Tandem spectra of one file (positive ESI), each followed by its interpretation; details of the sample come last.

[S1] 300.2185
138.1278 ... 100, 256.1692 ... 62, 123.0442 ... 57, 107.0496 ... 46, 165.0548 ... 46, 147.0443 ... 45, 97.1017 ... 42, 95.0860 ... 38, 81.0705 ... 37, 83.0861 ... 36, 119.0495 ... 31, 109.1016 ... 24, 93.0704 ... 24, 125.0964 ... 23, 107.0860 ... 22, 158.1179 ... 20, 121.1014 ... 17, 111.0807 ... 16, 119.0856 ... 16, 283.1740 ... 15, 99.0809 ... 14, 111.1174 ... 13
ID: Fragments with one fitting formula: 158.1179 C8H16NO2+, 138.1278 C9H16N+, 111.1174 C8H15+, 111.0807 C7H11O+, 109.1016 C8H13+, 107.0860 C8H11+, 99.0809 C6H11O+, 97.1017 C7H13+, 95.0860 C7H11+, 93.0704 C7H9+, 83.0861 C6H11+, 81.0705 C6H9+. No formula scored well. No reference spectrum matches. Retention 4.7 min.

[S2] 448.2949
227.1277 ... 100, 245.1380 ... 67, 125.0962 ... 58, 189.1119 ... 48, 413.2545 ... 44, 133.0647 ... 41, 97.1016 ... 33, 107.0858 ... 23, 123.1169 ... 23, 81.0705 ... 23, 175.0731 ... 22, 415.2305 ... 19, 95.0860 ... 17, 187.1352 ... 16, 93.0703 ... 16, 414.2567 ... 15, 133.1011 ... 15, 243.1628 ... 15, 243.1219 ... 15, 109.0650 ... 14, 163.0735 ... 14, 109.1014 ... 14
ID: Fragments with one fitting formula: 133.1011 C10H13+, 123.1169 C9H15+, 109.1014 C8H13+, 109.0650 C7H9O+, 107.0858 C8H11+, 97.1016 C7H13+, 95.0860 C7H11+, 93.0703 C7H9+, 81.0705 C6H9+. No formula scored well. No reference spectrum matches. Retention 4.5 min.

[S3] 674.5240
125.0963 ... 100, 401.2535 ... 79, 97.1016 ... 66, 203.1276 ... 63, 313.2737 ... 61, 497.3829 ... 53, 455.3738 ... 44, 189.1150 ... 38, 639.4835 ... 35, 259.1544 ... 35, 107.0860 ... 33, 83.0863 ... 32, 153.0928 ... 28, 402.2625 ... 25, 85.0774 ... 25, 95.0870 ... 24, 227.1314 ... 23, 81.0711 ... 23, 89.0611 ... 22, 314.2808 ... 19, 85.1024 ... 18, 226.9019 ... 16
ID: Fragments with one fitting formula: 107.0860 C8H11+, 97.1016 C7H13+. No formula scored well. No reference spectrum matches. Retention 6.3 min.

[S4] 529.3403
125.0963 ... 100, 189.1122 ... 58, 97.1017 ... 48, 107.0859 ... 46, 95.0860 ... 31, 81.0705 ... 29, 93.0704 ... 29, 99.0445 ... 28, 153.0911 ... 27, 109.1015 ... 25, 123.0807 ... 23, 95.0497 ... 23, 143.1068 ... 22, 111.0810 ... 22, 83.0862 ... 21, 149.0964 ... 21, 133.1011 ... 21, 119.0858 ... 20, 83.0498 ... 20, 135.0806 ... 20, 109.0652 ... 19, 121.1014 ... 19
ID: Fragments with one fitting formula: 149.0964 C10H13O+, 143.1068 C8H15O2+, 133.1011 C10H13+, 119.0858 C9H11+, 111.0810 C7H11O+, 109.1015 C8H13+, 109.0652 C7H9O+, 107.0859 C8H11+, 99.0445 C5H7O2+, 97.1017 C7H13+, 95.0860 C7H11+, 95.0497 C6H7O+, 93.0704 C7H9+, 83.0862 C6H11+, 83.0498 C5H7O+, 81.0705 C6H9+. No formula scored well. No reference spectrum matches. Retention 4.7 min.

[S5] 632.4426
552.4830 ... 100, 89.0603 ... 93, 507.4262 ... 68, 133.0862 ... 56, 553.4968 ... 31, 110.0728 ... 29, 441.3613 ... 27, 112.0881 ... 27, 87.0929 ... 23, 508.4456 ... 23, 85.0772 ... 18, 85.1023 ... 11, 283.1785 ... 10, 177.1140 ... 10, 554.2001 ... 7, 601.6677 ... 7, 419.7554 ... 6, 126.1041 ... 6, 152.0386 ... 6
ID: Fragments with one fitting formula: 133.0862 C6H13O3+, 89.0603 C4H9O2+. Often a marker: 133.0862 (polyethylene glycol unit), 89.0603 (polyethylene glycol unit); isomers are possible. No formula scored well. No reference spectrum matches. Retention 6.5 min.

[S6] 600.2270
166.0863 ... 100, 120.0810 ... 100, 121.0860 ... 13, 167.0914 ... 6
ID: Fragments with one fitting formula: 120.0810 C8H10N+. Often a marker: 120.0810 (phenylalanine immonium); isomers are possible. Ranked ion formulas (unconfirmed): C27H38NO14+ 0.36. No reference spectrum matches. Retention 0.6 min.

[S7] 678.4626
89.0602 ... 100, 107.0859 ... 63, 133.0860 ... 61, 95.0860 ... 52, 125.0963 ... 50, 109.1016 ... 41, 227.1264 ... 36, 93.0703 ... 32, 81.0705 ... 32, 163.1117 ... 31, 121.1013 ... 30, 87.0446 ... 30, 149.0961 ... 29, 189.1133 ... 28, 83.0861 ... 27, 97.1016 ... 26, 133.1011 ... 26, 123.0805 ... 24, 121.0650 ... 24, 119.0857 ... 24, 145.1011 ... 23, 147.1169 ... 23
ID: Fragments with one fitting formula: 163.1117 C11H15O+, 149.0961 C10H13O+, 147.1169 C11H15+, 145.1011 C11H13+, 133.1011 C10H13+, 133.0860 C6H13O3+, 121.0650 C8H9O+, 119.0857 C9H11+, 109.1016 C8H13+, 107.0859 C8H11+, 97.1016 C7H13+, 95.0860 C7H11+, 93.0703 C7H9+, 89.0602 C4H9O2+, 87.0446 C4H7O2+, 83.0861 C6H11+, 81.0705 C6H9+. Often a marker: 133.0860 (polyethylene glycol unit), 89.0602 (polyethylene glycol unit); isomers are possible. No formula scored well. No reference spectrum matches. Retention 5.2 min.

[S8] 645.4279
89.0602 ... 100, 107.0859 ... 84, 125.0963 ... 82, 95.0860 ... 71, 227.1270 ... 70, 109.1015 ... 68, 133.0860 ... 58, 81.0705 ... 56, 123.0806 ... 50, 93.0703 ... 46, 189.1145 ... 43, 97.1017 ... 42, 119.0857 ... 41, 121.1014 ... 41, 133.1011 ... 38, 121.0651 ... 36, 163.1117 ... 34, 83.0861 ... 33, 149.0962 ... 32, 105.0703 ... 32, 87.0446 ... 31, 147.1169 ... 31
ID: Fragments with one fitting formula: 163.1117 C11H15O+, 149.0962 C10H13O+, 147.1169 C11H15+, 133.1011 C10H13+, 133.0860 C6H13O3+, 121.0651 C8H9O+, 119.0857 C9H11+, 109.1015 C8H13+, 107.0859 C8H11+, 105.0703 C8H9+, 97.1017 C7H13+, 95.0860 C7H11+, 93.0703 C7H9+, 89.0602 C4H9O2+, 87.0446 C4H7O2+, 83.0861 C6H11+, 81.0705 C6H9+. Often a marker: 133.0860 (polyethylene glycol unit), 89.0602 (polyethylene glycol unit); isomers are possible. No formula scored well. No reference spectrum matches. Retention 5.2 min.

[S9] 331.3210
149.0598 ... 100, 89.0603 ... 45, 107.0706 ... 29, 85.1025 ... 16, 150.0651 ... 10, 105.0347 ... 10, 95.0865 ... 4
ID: Tentative composition C20H43O3+. Retention 6.4 min.

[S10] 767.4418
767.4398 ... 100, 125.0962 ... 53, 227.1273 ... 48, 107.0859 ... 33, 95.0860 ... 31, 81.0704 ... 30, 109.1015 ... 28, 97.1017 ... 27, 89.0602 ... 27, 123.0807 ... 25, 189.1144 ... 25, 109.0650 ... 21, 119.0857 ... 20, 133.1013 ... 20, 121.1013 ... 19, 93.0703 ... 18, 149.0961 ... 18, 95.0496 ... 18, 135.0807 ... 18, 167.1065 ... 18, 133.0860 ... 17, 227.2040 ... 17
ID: Fragments with one fitting formula: 149.0961 C10H13O+, 133.1013 C10H13+, 133.0860 C6H13O3+, 119.0857 C9H11+, 109.1015 C8H13+, 109.0650 C7H9O+, 107.0859 C8H11+, 97.1017 C7H13+, 95.0860 C7H11+, 95.0496 C6H7O+, 93.0703 C7H9+, 89.0602 C4H9O2+, 81.0704 C6H9+. Often a marker: 133.0860 (polyethylene glycol unit), 89.0602 (polyethylene glycol unit); isomers are possible. No formula scored well. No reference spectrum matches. Retention 5.1 min.

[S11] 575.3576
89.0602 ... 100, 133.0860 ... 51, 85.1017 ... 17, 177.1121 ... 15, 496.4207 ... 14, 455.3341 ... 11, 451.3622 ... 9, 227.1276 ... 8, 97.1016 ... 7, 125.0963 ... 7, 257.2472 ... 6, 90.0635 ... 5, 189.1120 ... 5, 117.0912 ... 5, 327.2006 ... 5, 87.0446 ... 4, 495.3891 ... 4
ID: Fragments with one fitting formula: 133.0860 C6H13O3+, 97.1016 C7H13+, 89.0602 C4H9O2+, 85.1017 C6H13+. Often a marker: 133.0860 (polyethylene glycol unit), 89.0602 (polyethylene glycol unit); isomers are possible. No formula scored well. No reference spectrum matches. Retention 5.4 min.

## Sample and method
Listed for the study as a whole: Homo sapiens, environmental samples
Instrument: Orbitrap (Q-Exactive)
Preparation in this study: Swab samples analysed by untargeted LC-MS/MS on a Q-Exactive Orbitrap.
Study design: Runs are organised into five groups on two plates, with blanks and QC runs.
Material: swab
MassIVE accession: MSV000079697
